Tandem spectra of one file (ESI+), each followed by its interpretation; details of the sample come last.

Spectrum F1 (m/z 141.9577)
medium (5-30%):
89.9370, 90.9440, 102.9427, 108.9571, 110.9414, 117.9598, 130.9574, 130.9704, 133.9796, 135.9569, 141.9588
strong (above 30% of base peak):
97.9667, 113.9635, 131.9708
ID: Reads as inorganic or metal-containing ion. (p = 0.80). Elutes at 10.0 min.

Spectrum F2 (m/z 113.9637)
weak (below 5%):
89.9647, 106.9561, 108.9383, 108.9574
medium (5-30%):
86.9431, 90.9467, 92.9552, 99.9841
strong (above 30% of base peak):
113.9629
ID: Likely iron adduct ion: FeC2H4NO+. A better scan would help confirm this. (p = 0.94). Elutes at 10.0 min.

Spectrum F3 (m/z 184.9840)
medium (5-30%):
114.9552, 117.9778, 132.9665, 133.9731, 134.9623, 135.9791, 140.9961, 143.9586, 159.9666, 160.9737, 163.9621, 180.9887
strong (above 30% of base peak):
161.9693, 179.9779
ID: Reads as inorganic or metal-containing ion. A better scan would help confirm this. (p = 0.71). Elutes at 10.0 min.

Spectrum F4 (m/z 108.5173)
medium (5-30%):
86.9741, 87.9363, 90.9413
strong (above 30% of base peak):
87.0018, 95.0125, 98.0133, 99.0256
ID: Reads as inorganic or metal-containing ion. A better scan would help confirm this. (p = 0.78). Elutes at 10.0 min.

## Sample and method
Organism: Homo sapiens
Acquired on: maXis
Material: skin swab
Extract: 80% methanol
Treatment: decomposition of donor body outdoors
Method: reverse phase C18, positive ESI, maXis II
Clinical group: deceased
Data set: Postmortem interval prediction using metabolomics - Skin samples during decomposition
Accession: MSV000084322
